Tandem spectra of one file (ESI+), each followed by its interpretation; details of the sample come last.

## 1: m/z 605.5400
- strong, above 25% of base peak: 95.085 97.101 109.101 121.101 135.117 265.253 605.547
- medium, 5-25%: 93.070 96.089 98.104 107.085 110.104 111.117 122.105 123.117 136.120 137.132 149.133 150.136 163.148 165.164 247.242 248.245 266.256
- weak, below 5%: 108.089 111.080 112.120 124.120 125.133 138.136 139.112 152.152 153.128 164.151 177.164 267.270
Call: Low-mass fragments fit 165.164 C12H21+, 163.148 C12H19+, 153.128 C10H17O+, 149.133 C11H17+, 139.112 C9H15O+, 137.132 C10H17+, 135.117 C10H15+, 125.133 C9H17+, 123.117 C9H15+, 121.101 C9H13+, 111.117 C8H15+, 111.080 C7H11O+, 109.101 C8H13+, 107.085 C8H11+, 97.101 C7H13+, 95.085 C7H11+, 93.070 C7H9+. Candidate ion formulas, none certain: C41H69N2O+ 0.19. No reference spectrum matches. Observed at 28.3 min.

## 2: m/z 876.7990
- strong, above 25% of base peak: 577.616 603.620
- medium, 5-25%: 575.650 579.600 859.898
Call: Ion formula probably C55H106NO6+. Likely class: Glycerolipids. A better scan would help confirm this. Observed at 28.3 min.
Annotated peaks: m/z 575.650 C41H83+

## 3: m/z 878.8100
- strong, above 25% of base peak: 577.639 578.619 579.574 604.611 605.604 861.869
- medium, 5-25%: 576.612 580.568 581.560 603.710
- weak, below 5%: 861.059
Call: Ion formula probably C55H106NO6+. What was isolated is the M+2 isotope of that ion. Observed at 28.3 min.

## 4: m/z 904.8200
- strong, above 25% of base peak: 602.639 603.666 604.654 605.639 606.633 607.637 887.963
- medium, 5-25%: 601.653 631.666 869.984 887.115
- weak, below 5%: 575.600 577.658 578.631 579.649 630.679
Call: Ion formula probably C57H108NO6+. What was isolated is the M+2 isotope of that ion. Observed at 28.4 min.

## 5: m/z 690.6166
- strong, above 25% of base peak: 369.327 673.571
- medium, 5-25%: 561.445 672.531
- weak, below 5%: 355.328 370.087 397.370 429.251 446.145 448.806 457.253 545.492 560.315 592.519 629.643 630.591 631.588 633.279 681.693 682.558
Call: Ion formula probably C47H80NO2+. A better scan would help confirm this. Some main peaks are unassigned, so the spectrum may be mixed. Observed at 28.4 min.

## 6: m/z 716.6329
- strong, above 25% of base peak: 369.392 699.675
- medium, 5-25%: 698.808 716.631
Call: Ion formula probably C49H82NO2+. A better scan would help confirm this. Some main peaks are unassigned, so the spectrum may be mixed. Observed at 28.4 min.

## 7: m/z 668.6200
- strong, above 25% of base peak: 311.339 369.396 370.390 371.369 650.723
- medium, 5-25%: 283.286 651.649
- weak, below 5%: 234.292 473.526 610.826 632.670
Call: Ion formula probably C41H82NO5+. A better scan would help confirm this. Observed at 28.5 min.

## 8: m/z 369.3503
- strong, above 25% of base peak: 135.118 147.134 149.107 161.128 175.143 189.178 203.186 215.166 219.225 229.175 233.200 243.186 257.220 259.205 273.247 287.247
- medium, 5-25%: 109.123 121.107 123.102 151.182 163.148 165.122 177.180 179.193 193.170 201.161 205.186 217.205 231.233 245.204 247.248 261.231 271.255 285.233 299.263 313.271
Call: Ion formula probably C27H45+. A better scan would help confirm this. Some main peaks are unassigned, so the spectrum may be mixed. Observed at 28.6 min.

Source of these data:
Organism: Homo sapiens
Mass spectrometer: LTQ Velos ETD
Method: LC-MS/MS lipidomics, positive mode
Material: blood plasma
Data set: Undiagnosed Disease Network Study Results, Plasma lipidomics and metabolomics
